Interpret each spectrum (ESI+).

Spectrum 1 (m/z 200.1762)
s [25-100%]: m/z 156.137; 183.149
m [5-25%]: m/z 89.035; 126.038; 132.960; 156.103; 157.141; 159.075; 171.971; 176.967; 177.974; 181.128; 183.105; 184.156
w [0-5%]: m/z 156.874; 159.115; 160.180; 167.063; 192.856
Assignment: Tentative composition C10H22N3O+. This ion alone may not settle the call. Observed at 3.4 min.
Peaks: 156.137 C9H18NO+ loss of CH4N2 | 183.149 C10H19N2O+ loss of NH3

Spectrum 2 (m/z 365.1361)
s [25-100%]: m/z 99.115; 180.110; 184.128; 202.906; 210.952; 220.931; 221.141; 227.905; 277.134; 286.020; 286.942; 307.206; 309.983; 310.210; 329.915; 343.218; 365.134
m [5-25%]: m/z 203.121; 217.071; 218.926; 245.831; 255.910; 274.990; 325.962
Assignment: The ion is C20H22NaO5+. This ion alone may not settle the call. Some main peaks are unassigned, so the spectrum may be mixed. Observed at 3.6 min.

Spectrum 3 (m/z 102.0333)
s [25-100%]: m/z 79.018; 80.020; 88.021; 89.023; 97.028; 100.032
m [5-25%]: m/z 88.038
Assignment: Unassigned. Observed at 3.6 min.

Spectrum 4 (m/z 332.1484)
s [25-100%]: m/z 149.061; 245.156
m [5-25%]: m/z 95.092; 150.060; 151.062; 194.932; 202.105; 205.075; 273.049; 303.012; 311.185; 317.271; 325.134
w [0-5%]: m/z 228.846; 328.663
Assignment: The ion is C18H22NO5+. This scan alone may not settle the call. Observed at 3.6 min.

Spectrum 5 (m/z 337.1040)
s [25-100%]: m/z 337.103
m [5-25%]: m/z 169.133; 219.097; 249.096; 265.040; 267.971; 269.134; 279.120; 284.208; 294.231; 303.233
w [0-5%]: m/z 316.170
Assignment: Tentative composition C18H18NaO5+. This ion alone may not settle the call. Some main peaks are unassigned, so the spectrum may be mixed. Observed at 3.8 min.

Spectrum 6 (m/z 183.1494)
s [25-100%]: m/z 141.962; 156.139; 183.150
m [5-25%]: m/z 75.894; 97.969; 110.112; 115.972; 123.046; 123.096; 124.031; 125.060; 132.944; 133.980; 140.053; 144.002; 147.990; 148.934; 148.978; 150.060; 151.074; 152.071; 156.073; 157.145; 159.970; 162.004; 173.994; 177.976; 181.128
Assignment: The ion is C10H19N2O+. This scan alone may not settle the call. Some main peaks are unassigned, so the spectrum may be mixed. Observed at 3.8 min.

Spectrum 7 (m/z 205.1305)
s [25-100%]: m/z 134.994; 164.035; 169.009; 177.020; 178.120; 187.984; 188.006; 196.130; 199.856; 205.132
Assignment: The ion is C10H18N2NaO+. This ion alone may not settle the call. Some main peaks are unassigned, so the spectrum may be mixed. Observed at 3.8 min.

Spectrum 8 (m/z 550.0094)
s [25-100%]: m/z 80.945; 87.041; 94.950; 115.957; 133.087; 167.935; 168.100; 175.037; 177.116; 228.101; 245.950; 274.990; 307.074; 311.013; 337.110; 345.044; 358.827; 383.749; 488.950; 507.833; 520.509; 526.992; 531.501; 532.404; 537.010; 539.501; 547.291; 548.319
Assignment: No annotation. Observed at 3.9 min.

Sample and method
Species named by the depositors: Homo sapiens
Acquired on: maXis
Preparation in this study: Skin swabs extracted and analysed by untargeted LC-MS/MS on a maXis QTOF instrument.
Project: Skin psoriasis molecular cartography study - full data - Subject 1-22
